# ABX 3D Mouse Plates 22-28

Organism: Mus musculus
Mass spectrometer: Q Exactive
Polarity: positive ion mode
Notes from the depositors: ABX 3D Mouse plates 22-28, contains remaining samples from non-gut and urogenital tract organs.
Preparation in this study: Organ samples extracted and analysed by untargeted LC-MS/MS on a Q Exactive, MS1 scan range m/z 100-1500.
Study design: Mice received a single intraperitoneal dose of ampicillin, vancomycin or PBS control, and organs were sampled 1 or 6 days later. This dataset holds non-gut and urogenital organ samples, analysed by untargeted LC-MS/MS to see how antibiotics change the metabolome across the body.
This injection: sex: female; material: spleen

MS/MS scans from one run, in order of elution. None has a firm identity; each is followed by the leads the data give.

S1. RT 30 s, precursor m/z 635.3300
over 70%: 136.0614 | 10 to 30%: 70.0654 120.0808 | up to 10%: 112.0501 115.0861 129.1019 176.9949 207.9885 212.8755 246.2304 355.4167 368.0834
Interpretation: By mass alone: 136.0614 C5H6N5+, 120.0808 C8H10N+, 112.0501 C4H6N3O+, 70.0654 C4H8N+. No formula scored well. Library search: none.

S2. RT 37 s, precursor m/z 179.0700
over 70%: 137.0595 [C8H9O2+ loss of C2H2O] | 30 to 70%: 119.0488 [C8H7O+ loss of C2H4O2] | 10 to 30%: 147.0437 [C9H7O2+ loss of CH4O] 174.9843 | up to 10%: 70.0654 76.0217 84.0807 91.0543 [C7H7+ loss of C3H4O3] 98.9840 151.0749 [C9H11O2+ loss of CO] 155.9747 172.9521
Interpretation: Composition C10H11O3+; not identified further. A better scan would help confirm this. (p = 0.98)

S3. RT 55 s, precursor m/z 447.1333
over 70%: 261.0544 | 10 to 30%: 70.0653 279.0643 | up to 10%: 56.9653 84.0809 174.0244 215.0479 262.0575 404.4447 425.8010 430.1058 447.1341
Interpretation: By mass alone: 84.0809 C5H10N+, 70.0653 C4H8N+. Formula candidates: C20H23N4O6S+, score 0.31. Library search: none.

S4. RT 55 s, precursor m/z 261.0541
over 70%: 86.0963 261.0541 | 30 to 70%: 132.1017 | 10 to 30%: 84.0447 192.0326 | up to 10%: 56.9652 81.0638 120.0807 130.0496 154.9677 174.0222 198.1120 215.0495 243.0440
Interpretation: Mass differences fit CH2O2 to 215.0495. By mass alone: 130.0496 C5H8NO3+, 120.0807 C8H10N+, 86.0963 C5H12N+, 84.0447 C4H6NO+. No formula scored well. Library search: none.

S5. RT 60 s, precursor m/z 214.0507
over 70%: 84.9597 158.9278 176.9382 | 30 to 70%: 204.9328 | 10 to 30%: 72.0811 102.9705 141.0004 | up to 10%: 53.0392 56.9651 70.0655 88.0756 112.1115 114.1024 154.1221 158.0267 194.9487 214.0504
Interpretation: No formula scored well. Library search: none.

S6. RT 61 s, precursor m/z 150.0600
over 70%: 56.0499 [C3H6N+ loss of C2H6O2S] 104.0527 [C4H10NS+ loss of CH2O2] | 30 to 70%: 61.0110 [C2H5S+ loss of C3H7NO2] 122.0188 133.0316 [C5H9O2S+ loss of NH3] | 10 to 30%: 90.9031 102.0550 [C4H8NO2+ loss of CH4S] 150.0567 [C5H12NO2S+ precursor] | up to 10%: 74.0241 74.0603 [C3H8NO+ loss of C2H4OS] 87.0264 [C4H7S+ loss of CH5NO2] 99.0030 116.9657 131.9297 132.0025 134.0352
Interpretation: C5H12NO2S+; most likely C5H11NO2S as [M+H]+. No structure assigned. Likely class: Carboxylic acids and derivatives. (p = 0.84).
Candidates for C5H11NO2S [M+H]+, with the chance of each: Methionine, CSCCC(N)C(=O)O (15%) | none of these (85%)

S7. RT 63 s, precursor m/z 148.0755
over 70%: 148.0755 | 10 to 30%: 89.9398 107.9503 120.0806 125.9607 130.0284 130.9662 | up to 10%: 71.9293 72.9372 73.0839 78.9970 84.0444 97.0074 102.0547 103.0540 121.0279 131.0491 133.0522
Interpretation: C9H10NO+; most likely C9H9NO as [M+H]+. No structure assigned.

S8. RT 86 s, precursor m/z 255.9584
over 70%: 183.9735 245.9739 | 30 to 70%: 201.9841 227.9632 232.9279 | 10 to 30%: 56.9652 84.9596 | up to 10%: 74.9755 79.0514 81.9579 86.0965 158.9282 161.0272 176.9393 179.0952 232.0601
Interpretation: Reads as inorganic or metal-containing ion. (p = 0.80)

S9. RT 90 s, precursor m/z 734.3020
over 70%: 129.1021 [C6H13N2O+] | 10 to 30%: 70.0654 [C4H8N+] 84.0808 [C5H10N+] 226.1185 [C10H16N3O3+] | up to 10%: 50.9503 104.9263 356.7510 400.0635 479.3537 510.5186
Interpretation: C29H48N7O13S+; most likely C29H47N7O13S as [M+H]+. No structure assigned. Likely class: Polypeptides. (p = 0.90).
Candidates for C29H47N7O13S [M+H]+, with the chance of each: CSCCC(NC(=O)C(CC(=O)O)NC(=O)C1CCCN1C(=O)C(CCC(=O)O)NC(=O)C(CCCCN)NC(=O)C(N)CC(=O)O)C(=O)O (in silico) (10%) | CSCCC(NC(=O)C(CC(=O)O)NC(=O)C1CCCN1C(=O)C(CCC(=O)O)NC(=O)C(CC(=O)O)NC(=O)C(N)CCCCN)C(=O)O (in silico) (4%) | none of these (86%)

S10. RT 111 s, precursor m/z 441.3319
over 70%: 102.0912 [C5H12NO+] | 30 to 70%: 441.3305 [C24H45N2O5+ precursor] | 10 to 30%: 70.0652 [C4H8N+] | up to 10%: 58.0655 [C3H8N+] 75.9963 123.1161 [C9H15+] 140.1431 [C9H18N+] 300.0075 342.4185 378.3591 401.4000
Interpretation: C24H45N2O5+; most likely C24H44N2O5 as [M+H]+. No structure assigned. (p = 0.90)

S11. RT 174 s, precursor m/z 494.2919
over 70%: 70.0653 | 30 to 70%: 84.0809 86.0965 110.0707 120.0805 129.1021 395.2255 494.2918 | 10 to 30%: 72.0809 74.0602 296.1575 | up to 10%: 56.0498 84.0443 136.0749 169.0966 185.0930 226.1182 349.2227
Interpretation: By mass alone: 129.1021 C6H13N2O+, 120.0805 C8H10N+, 110.0707 C5H8N3+, 86.0965 C5H12N+, 84.0809 C5H10N+, 84.0443 C4H6NO+, 74.0602 C3H8NO+, 72.0809 C4H10N+, 70.0653 C4H8N+. No formula scored well. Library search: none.

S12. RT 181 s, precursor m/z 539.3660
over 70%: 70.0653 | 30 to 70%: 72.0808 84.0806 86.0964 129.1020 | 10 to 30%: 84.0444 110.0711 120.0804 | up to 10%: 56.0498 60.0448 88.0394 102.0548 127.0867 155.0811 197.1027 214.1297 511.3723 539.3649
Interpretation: By mass alone: 155.0811 C7H11N2O2+, 129.1020 C6H13N2O+, 127.0867 C6H11N2O+, 120.0804 C8H10N+, 110.0711 C5H8N3+, 102.0548 C4H8NO2+, 88.0394 C3H6NO2+, 86.0964 C5H12N+, 84.0806 C5H10N+, 84.0444 C4H6NO+, 72.0808 C4H10N+, 70.0653 C4H8N+, 60.0448 C2H6NO+, 56.0498 C3H6N+. No formula scored well. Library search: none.

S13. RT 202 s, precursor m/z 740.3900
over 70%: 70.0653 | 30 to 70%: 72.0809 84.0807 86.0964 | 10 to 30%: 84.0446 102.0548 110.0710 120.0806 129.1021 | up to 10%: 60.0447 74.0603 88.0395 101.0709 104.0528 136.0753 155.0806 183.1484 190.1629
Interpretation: By mass alone: 129.1021 C6H13N2O+, 120.0806 C8H10N+, 110.0710 C5H8N3+, 102.0548 C4H8NO2+, 101.0709 C4H9N2O+, 86.0964 C5H12N+, 84.0807 C5H10N+, 84.0446 C4H6NO+, 72.0809 C4H10N+, 70.0653 C4H8N+, 60.0447 C2H6NO+. No formula scored well. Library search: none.

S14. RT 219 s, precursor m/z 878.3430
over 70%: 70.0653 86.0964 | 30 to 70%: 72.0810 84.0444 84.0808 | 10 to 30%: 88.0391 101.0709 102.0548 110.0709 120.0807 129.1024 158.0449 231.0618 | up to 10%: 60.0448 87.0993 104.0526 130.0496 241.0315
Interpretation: By mass alone: 129.1024 C6H13N2O+, 120.0807 C8H10N+, 110.0709 C5H8N3+, 102.0548 C4H8NO2+, 101.0709 C4H9N2O+, 88.0391 C3H6NO2+, 86.0964 C5H12N+, 84.0808 C5H10N+, 84.0444 C4H6NO+, 72.0810 C4H10N+, 70.0653 C4H8N+, 60.0448 C2H6NO+. No formula scored well. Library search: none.

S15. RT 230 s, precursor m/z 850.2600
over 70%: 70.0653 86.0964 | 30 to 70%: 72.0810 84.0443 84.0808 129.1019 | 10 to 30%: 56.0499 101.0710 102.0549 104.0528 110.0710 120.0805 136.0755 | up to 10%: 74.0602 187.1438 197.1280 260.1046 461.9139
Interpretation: By mass alone: 136.0755 C8H10NO+, 129.1019 C6H13N2O+, 120.0805 C8H10N+, 110.0710 C5H8N3+, 102.0549 C4H8NO2+, 101.0710 C4H9N2O+, 86.0964 C5H12N+, 84.0808 C5H10N+, 84.0443 C4H6NO+, 72.0810 C4H10N+, 70.0653 C4H8N+, 56.0499 C3H6N+. No formula scored well. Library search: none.

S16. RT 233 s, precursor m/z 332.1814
over 70%: 85.0284 [C4H5O2+] | 10 to 30%: 60.0811 [C3H10N+] 145.0495 [C6H9O4+ loss of C11H18NNa] | up to 10%: 103.0389 [C4H7O3+] 135.1165 144.1016 [C7H14NO2+ loss of C10H13NaO2] 153.1268 [C10H17O+ loss of C7H10NNaO3] 255.1595 [C14H23O4+ loss of C3H4NNa]
Interpretation: Tentatively the lipid CAR 10:3 (C17H27NO4, [M+Na]+). Another ion of the same compound would help confirm this. (p = 0.56)

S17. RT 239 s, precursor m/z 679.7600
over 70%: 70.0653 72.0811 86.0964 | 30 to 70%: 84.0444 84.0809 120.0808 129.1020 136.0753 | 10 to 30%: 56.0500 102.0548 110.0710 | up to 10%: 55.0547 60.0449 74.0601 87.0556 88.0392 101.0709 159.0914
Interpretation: By mass alone: 159.0914 C10H11N2+, 136.0753 C8H10NO+, 129.1020 C6H13N2O+, 120.0808 C8H10N+, 110.0710 C5H8N3+, 102.0548 C4H8NO2+, 88.0392 C3H6NO2+, 87.0556 C3H7N2O+, 86.0964 C5H12N+, 84.0809 C5H10N+, 84.0444 C4H6NO+, 74.0601 C3H8NO+, 72.0811 C4H10N+, 70.0653 C4H8N+, 60.0449 C2H6NO+, 56.0500 C3H6N+, 55.0547 C4H7+. No formula scored well. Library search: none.

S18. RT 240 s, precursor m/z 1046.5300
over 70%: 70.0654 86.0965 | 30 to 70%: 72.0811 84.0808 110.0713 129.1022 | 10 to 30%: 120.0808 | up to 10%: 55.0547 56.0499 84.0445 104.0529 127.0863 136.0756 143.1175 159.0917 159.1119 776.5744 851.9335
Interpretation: By mass alone: 159.0917 C10H11N2+, 143.1175 C7H15N2O+, 136.0756 C8H10NO+, 129.1022 C6H13N2O+, 127.0863 C6H11N2O+, 120.0808 C8H10N+, 110.0713 C5H8N3+, 86.0965 C5H12N+, 84.0808 C5H10N+, 84.0445 C4H6NO+, 72.0811 C4H10N+, 70.0654 C4H8N+, 56.0499 C3H6N+. No formula scored well. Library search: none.

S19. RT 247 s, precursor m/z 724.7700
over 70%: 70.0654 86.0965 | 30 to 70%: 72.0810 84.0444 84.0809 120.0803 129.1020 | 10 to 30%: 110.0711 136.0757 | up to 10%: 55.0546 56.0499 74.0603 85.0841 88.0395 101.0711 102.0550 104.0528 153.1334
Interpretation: By mass alone: 136.0757 C8H10NO+, 129.1020 C6H13N2O+, 120.0803 C8H10N+, 110.0711 C5H8N3+, 102.0550 C4H8NO2+, 101.0711 C4H9N2O+, 86.0965 C5H12N+, 84.0809 C5H10N+, 84.0444 C4H6NO+, 74.0603 C3H8NO+, 72.0810 C4H10N+, 70.0654 C4H8N+, 56.0499 C3H6N+, 55.0546 C4H7+. Formula candidates: C51H98N+, score 0.49. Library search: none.

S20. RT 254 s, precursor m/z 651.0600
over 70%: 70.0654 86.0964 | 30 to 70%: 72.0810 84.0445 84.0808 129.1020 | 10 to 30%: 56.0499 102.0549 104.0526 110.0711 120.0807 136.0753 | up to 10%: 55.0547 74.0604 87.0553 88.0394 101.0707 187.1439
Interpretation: By mass alone: 129.1020 C6H13N2O+, 120.0807 C8H10N+, 110.0711 C5H8N3+, 102.0549 C4H8NO2+, 88.0394 C3H6NO2+, 87.0553 C3H7N2O+, 86.0964 C5H12N+, 84.0808 C5H10N+, 84.0445 C4H6NO+, 74.0604 C3H8NO+, 72.0810 C4H10N+, 70.0654 C4H8N+, 56.0499 C3H6N+. No formula scored well. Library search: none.

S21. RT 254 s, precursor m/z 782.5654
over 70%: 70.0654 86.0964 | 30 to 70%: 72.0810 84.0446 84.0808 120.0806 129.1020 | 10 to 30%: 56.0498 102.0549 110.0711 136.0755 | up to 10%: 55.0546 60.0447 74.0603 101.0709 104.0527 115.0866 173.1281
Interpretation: By mass alone: 136.0755 C8H10NO+, 129.1020 C6H13N2O+, 120.0806 C8H10N+, 110.0711 C5H8N3+, 102.0549 C4H8NO2+, 101.0709 C4H9N2O+, 86.0964 C5H12N+, 84.0808 C5H10N+, 84.0446 C4H6NO+, 74.0603 C3H8NO+, 72.0810 C4H10N+, 70.0654 C4H8N+, 60.0447 C2H6NO+, 56.0498 C3H6N+, 55.0546 C4H7+. No formula scored well. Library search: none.

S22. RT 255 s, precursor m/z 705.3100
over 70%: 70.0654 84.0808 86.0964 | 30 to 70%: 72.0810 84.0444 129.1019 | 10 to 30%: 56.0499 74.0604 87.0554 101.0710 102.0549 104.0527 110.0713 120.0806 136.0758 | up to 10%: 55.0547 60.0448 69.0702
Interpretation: By mass alone: 136.0758 C8H10NO+, 129.1019 C6H13N2O+, 120.0806 C8H10N+, 110.0713 C5H8N3+, 102.0549 C4H8NO2+, 101.0710 C4H9N2O+, 87.0554 C3H7N2O+, 86.0964 C5H12N+, 84.0808 C5H10N+, 84.0444 C4H6NO+, 74.0604 C3H8NO+, 72.0810 C4H10N+, 70.0654 C4H8N+, 69.0702 C5H9+, 60.0448 C2H6NO+, 56.0499 C3H6N+, 55.0547 C4H7+. Formula candidates: C38H49N4O5S2+, score 0.12. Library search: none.

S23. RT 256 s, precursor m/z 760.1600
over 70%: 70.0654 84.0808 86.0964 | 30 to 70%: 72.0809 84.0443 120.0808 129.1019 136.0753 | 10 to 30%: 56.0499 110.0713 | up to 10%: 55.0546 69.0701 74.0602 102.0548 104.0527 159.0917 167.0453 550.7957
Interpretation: By mass alone: 159.0917 C10H11N2+, 136.0753 C8H10NO+, 129.1019 C6H13N2O+, 120.0808 C8H10N+, 110.0713 C5H8N3+, 102.0548 C4H8NO2+, 86.0964 C5H12N+, 84.0808 C5H10N+, 84.0443 C4H6NO+, 74.0602 C3H8NO+, 72.0809 C4H10N+, 70.0654 C4H8N+, 56.0499 C3H6N+. No formula scored well. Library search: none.

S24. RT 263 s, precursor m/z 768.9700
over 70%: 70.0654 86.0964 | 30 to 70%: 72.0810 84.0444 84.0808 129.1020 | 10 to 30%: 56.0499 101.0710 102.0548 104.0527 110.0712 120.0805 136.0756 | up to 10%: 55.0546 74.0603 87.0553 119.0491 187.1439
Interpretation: By mass alone: 136.0756 C8H10NO+, 129.1020 C6H13N2O+, 120.0805 C8H10N+, 110.0712 C5H8N3+, 102.0548 C4H8NO2+, 101.0710 C4H9N2O+, 87.0553 C3H7N2O+, 86.0964 C5H12N+, 84.0808 C5H10N+, 84.0444 C4H6NO+, 74.0603 C3H8NO+, 72.0810 C4H10N+, 70.0654 C4H8N+, 56.0499 C3H6N+, 55.0546 C4H7+. No formula scored well. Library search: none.

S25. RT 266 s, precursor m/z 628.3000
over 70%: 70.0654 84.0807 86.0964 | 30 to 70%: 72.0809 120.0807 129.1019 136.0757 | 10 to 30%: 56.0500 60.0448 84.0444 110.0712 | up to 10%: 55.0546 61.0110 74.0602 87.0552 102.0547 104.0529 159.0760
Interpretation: By mass alone: 159.0760 C6H11N2O3+, 136.0757 C8H10NO+, 129.1019 C6H13N2O+, 120.0807 C8H10N+, 110.0712 C5H8N3+, 102.0547 C4H8NO2+, 87.0552 C3H7N2O+, 86.0964 C5H12N+, 84.0807 C5H10N+, 84.0444 C4H6NO+, 74.0602 C3H8NO+, 72.0809 C4H10N+, 70.0654 C4H8N+, 60.0448 C2H6NO+, 56.0500 C3H6N+, 55.0546 C4H7+. Formula candidates: C36H42N3O7+, score 0.10. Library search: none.
